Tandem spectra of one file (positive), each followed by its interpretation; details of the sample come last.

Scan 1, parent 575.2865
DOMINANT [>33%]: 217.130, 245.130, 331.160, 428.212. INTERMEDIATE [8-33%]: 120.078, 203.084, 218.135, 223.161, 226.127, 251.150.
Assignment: [M+H]+ of C27H38N6O8; probably NC(=O)CCC(NC(=O)C1CCCN1C(=O)C1CCCN1C(=O)C(N)Cc1ccccc1)C(=O)NC(CO)C(=O)O or a near isomer. Likely class: Polypeptides. A better scan would help confirm this. Elutes at 2.3 min.
Fragment ions: 203.084: C16H11+; 217.130: C8H17N4O3+; 226.127: C8H20NO6+
Candidates for C27H38N6O8 [M+H]+, with the chance of each: NC(=O)CCC(NC(=O)C1CCCN1C(=O)C1CCCN1C(=O)C(N)Cc1ccccc1)C(=O)NC(CO)C(=O)O, p=71%; something else, p=29%

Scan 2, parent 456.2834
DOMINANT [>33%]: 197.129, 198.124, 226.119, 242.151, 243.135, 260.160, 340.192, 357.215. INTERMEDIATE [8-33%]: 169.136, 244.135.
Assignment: Ion C21H38N5O6+, likely [M+H]+ of C21H37N5O6; structure open. A better scan would help confirm this. Elutes at 2.3 min.
Fragment ions: 197.129: C10H17N2O2+; 198.124: C9H16N3O2+; 226.119: C10H16N3O3+; 244.135: C15H18NO2+; 260.160: C11H22N3O4+; 357.215: C16H29N4O5+
Candidates for C21H37N5O6 [M+H]+, with the chance of each: CC(C)CC(NC(=O)C(CCC(N)=O)NC(=O)C1CCCN1C(=O)C(N)C(C)C)C(=O)O (in silico), p=11%; CCC(C)C(NC(=O)C(CCC(N)=O)NC(=O)C1CCCN1C(=O)C(N)C(C)C)C(=O)O (in silico), p=4%; something else, p=85%

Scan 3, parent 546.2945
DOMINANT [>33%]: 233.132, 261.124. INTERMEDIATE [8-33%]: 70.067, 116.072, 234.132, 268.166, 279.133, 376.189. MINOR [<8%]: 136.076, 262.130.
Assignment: [M+H]+ of C27H39N5O7; a weak lead is CC(N)C(=O)NC(C(=O)N1CCCC1C(=O)NC(Cc1ccc(O)cc1)C(=O)N1CCCC1C(=O)O)C(C)C or something close to it. Elutes at 2.4 min.
Fragment ions: 116.072: C5H10NO2+; 136.076: C8H10NO+; 233.132: C18H17+; 234.132: C10H20NO5+; 268.166: C13H22N3O3+; 279.133: C14H19N2O4+
Candidates for C27H39N5O7 [M+H]+, with the chance of each: CC(N)C(=O)NC(C(=O)N1CCCC1C(=O)NC(Cc1ccc(O)cc1)C(=O)N1CCCC1C(=O)O)C(C)C, p=33%; something else, p=67%

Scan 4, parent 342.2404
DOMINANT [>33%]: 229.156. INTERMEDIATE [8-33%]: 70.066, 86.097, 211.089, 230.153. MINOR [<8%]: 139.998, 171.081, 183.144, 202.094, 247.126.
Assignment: [M+H]+ of C17H31N3O4; a weak lead is diprotin A, CCC(C)C(N)C(=O)N1CCCC1C(=O)NC(C(=O)O)C(C)CC or something close to it. Elutes at 2.4 min.
Fragment ions: 70.066: C4H8N+; 86.097: C5H12N+; 171.081: C12H11O+; 230.153: C15H20NO+
Candidates for C17H31N3O4 [M+H]+, with the chance of each: diprotin A, CCC(C)C(N)C(=O)N1CCCC1C(=O)NC(C(=O)O)C(C)CC, p=32%; Ile-Pro-Leu, CCC(C)C(N)C(=O)N1CCCC1C(=O)NC(CC(C)C)C(=O)O, p=5%; something else, p=63%

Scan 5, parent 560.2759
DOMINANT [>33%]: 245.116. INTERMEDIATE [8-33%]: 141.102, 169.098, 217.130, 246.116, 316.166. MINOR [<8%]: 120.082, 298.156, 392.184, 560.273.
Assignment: [M+H]+ of C27H37N5O8; probably CC(N)C(=O)N1CCCC1C(=O)NC(Cc1ccccc1)C(=O)N1CCCC1C(=O)NC(CCC(=O)O)C(=O)O or a near isomer. Elutes at 2.4 min.
Fragment ions: 120.082: C8H10N+; 141.102: C7H13N2O+; 169.098: C8H13N2O2+; 217.130: C8H17N4O3+; 560.273: precursor
Candidates for C27H37N5O8 [M+H]+, with the chance of each: CC(N)C(=O)N1CCCC1C(=O)NC(Cc1ccccc1)C(=O)N1CCCC1C(=O)NC(CCC(=O)O)C(=O)O, p=75%; something else, p=25%

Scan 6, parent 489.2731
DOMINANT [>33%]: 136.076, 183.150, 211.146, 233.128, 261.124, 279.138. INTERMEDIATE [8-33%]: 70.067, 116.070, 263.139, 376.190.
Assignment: [M+H]+ of C25H36N4O6; a weak lead is CC(C)CC(N)C(=O)N1CCCC1C(=O)NC(Cc1ccc(O)cc1)C(=O)N1CCCC1C(=O)O or something close to it. Likely class: Polypeptides. Elutes at 2.4 min.
Fragment ions: 116.070: C5H10NO2+; 136.076: C8H10NO+; 183.150: C10H19N2O+; 233.128: C13H17N2O2+; 263.139: C14H19N2O3+; 279.138: C19H19O2+
Candidates for C25H36N4O6 [M+H]+, with the chance of each: CC(C)CC(N)C(=O)N1CCCC1C(=O)NC(Cc1ccc(O)cc1)C(=O)N1CCCC1C(=O)O, p=34%; CCC(C)C(N)C(=O)N1CCCC1C(=O)NC(Cc1ccc(O)cc1)C(=O)N1CCCC1C(=O)O (in silico), p=6%; something else, p=60%

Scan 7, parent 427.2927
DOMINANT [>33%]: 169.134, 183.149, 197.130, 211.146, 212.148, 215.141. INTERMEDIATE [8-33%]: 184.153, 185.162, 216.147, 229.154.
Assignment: Ion C21H39N4O5+, likely [M+H]+ of C21H38N4O5; structure open. Likely class: Polypeptides. Elutes at 2.4 min.
Fragment ions: 169.134: C9H17N2O+; 183.149: C10H19N2O+; 197.130: C10H17N2O2+; 229.154: C11H21N2O3+
Candidates for C21H38N4O5 [M+H]+, with the chance of each: CC(C)CC(NC(=O)C(N)C(C)C)C(=O)N1CCCC1C(=O)NC(C(=O)O)C(C)C, p=23%; CCC(C)C(NC(=O)C(N)C(C)C)C(=O)N1CCCC1C(=O)NC(C(=O)O)C(C)C (in silico), p=9%; something else, p=68%

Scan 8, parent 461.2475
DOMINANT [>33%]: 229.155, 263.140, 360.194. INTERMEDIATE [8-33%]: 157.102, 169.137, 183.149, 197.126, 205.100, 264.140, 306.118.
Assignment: Tentative composition C20H37N4O6S+. A better scan would help confirm this. Elutes at 2.4 min.
Fragment ions: 157.102: C12H13+; 183.149: C10H19N2O+; 197.126: C5H17N4O4+; 229.155: C11H21N2O3+
Candidates for C20H36N4O6S [M+H]+, with the chance of each: CCC(C)C(NC(=O)C1CCCN1C(=O)C(CCSC)NC(=O)C(N)C(C)O)C(=O)O (in silico), p=8%; CSCCC(NC(=O)C(N)C(C)O)C(=O)N1CCCC1C(=O)NC(CC(C)C)C(=O)O (in silico), p=4%; something else, p=88%

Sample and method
Organism: Pseudomonas aeruginosa
MS platform: microTOF LC
Study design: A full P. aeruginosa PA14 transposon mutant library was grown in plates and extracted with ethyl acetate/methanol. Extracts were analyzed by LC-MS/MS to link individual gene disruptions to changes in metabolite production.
Strain: PA14
Extract: ethyl acetate/methanol
Genotype: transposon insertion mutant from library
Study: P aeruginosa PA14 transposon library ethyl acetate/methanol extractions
